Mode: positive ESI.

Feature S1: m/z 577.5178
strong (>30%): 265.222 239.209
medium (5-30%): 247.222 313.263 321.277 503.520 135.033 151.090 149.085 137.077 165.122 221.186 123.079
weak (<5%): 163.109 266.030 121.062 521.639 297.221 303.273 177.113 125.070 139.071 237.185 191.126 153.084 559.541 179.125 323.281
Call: Composition C37H69O4+; not identified further. A better scan would help confirm this. Much of the strong signal is not assigned to this ion. Elutes at 70.8 min.

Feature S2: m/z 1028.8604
strong (>30%): 1011.907 683.659 [C46H85NO2+•] 603.594
medium (5-30%): 681.627 707.683 655.648 729.648 679.624 [C43H83O5+] 727.624 [C47H83O5+] 653.607 [C41H81O5+] 601.663 [C43H85+] 1012.649
weak (<5%): 993.959 731.653 647.578 701.616 341.328 339.276 651.561 673.572 677.755 705.633 685.655 709.772 755.632 703.614 391.350 657.686
Call: Best ion formula, uncertain: C67H114NO6+. Likely class: Glycerolipids. Elutes at 70.8 min.

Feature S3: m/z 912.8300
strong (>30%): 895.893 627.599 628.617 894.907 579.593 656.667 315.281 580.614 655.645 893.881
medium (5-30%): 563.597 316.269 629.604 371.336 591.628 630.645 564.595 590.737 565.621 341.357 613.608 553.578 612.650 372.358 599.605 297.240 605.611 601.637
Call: Best ion formula, uncertain: C59H108NO5+. The selected precursor is its M+2 isotope peak. Elutes at 71.4 min.

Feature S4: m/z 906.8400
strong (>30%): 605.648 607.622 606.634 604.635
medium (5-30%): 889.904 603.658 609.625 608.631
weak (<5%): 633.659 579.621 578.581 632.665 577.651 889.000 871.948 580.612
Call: Best ion formula, uncertain: C57H110NO6+. The selected precursor is its M+2 isotope peak. Elutes at 71.9 min.

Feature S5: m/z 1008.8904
strong (>30%): 991.889 [C65H117NO5+•]
medium (5-30%): 709.704 [C46H93O4+] 659.674 653.607 [C41H81O5+] 663.705 662.695 681.656 [C47H85O2+] 973.955 707.667 [C49H87O2+]
weak (<5%): 631.646 685.761 [C49H97+] 625.574 661.688 711.672 627.672 603.610 992.676 735.794 683.642 655.704 315.272 657.730 734.478
Call: Best ion formula, uncertain: C65H118NO6+. Elutes at 72.0 min.

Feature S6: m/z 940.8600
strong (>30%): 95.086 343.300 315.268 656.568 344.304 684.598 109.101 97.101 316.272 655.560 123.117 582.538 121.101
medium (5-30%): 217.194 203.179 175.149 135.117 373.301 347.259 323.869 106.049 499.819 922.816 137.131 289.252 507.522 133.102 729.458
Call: Small ions: 135.117 C10H15+, 133.102 C10H13+, 123.117 C9H15+, 121.101 C9H13+, 109.101 C8H13+, 106.049 C3H8NO3+, 97.101 C7H13+, 95.086 C7H11+. Elutes at 72.0 min.

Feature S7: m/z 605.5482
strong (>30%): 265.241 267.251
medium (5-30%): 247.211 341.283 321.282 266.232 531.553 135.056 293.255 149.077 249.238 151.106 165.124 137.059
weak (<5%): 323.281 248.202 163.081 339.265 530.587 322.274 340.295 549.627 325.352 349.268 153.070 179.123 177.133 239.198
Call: Best ion formula, uncertain: C39H73O4+. A better scan would help confirm this. Elutes at 71.6 min.

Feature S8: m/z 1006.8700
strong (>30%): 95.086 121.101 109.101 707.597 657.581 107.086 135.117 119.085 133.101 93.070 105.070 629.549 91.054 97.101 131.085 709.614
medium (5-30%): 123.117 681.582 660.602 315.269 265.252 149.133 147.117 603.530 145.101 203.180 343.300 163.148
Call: Small ions: 163.148 C12H19+, 149.133 C11H17+, 147.117 C11H15+, 145.101 C11H13+, 135.117 C10H15+, 133.101 C10H13+, 131.085 C10H11+, 123.117 C9H15+, 121.101 C9H13+, 119.085 C9H11+, 109.101 C8H13+, 107.086 C8H11+, 105.070 C8H9+, 97.101 C7H13+, 95.086 C7H11+, 93.070 C7H9+, 91.054 C7H7+. Commonly read as 91.054 (benzyl or tropylium), though other structures fit. Elutes at 71.4 min.

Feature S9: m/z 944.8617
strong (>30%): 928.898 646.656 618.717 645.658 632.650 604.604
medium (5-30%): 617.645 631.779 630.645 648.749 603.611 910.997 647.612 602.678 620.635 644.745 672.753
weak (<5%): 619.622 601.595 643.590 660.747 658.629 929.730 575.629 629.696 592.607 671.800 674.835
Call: Best ion formula, uncertain: C60H114NO6+. Elutes at 72.0 min.

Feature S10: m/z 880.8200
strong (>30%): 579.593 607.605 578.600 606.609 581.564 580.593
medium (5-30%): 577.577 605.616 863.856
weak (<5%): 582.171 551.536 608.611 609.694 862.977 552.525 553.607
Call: Best ion formula, uncertain: C55H108NO6+. The selected precursor is its M+2 isotope peak. Elutes at 71.9 min.

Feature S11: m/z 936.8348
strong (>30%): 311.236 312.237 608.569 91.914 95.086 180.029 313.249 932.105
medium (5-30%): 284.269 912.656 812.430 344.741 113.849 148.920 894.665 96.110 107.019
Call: Best ion formula, uncertain: C61H110NO5+. Another ion of the same compound would help confirm this. Elutes at 71.3 min.

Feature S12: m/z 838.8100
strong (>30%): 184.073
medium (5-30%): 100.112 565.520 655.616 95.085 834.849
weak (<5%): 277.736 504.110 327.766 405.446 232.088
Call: Small ions: 100.112 C6H14N+, 95.085 C7H11+. Elutes at 72.2 min.

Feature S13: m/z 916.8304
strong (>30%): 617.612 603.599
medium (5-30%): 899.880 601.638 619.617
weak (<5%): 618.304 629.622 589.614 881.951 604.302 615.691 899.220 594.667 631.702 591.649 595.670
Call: Best ion formula, uncertain: C58H110NO6+. Elutes at 71.3 min.

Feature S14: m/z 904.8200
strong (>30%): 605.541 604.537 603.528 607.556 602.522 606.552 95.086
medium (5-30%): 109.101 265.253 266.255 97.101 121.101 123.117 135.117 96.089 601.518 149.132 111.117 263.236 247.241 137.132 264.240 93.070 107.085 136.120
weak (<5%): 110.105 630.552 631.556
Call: Composition C57H108NO6+; not identified further. The selected precursor is its M+2 isotope peak. Elutes at 71.2 min.

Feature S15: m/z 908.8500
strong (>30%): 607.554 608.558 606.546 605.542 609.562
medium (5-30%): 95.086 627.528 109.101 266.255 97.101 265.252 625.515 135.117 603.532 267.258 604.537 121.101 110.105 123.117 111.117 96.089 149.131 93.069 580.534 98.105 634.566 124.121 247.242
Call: Small ions: 135.117 C10H15+, 123.117 C9H15+, 121.101 C9H13+, 111.117 C8H15+, 109.101 C8H13+, 97.101 C7H13+, 95.086 C7H11+, 93.069 C7H9+. Elutes at 71.7 min.

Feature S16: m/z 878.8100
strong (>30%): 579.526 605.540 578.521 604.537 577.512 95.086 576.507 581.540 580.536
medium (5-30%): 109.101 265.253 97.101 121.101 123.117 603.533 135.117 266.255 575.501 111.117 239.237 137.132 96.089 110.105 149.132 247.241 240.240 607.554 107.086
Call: Best ion formula, uncertain: C55H106NO6+. The selected precursor is its M+2 isotope peak. Elutes at 71.2 min.

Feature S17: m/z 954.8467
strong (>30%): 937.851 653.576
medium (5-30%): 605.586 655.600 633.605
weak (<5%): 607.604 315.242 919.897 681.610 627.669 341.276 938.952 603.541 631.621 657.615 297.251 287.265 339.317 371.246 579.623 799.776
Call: Best ion formula, uncertain: C61H112NO6+. A better scan would help confirm this. Elutes at 71.6 min.

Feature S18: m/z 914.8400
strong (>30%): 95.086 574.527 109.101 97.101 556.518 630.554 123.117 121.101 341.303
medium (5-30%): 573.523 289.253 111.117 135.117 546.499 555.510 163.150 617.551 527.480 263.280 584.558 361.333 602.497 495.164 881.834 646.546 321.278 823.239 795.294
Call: Best ion formula, uncertain: C59H110NO5+. The selected precursor is its M+2 isotope peak. Elutes at 71.9 min.

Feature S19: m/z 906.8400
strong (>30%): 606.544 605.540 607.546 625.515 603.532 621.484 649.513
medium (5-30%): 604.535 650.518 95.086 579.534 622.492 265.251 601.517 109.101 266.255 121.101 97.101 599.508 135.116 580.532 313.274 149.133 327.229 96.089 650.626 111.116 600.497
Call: Best ion formula, uncertain: C57H110NO6+. The selected precursor is its M+2 isotope peak. Elutes at 70.9 min.

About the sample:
Species: Mus musculus
Instrument: LTQ Orbitrap Velos
Run details: time: 7 days; material: lung; method: lipidomics LC-MS/MS positive mode, LTQ Orbitrap Velos
Title: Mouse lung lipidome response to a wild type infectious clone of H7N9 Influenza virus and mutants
Keywords: omics, lipidomics, H7N9
MassIVE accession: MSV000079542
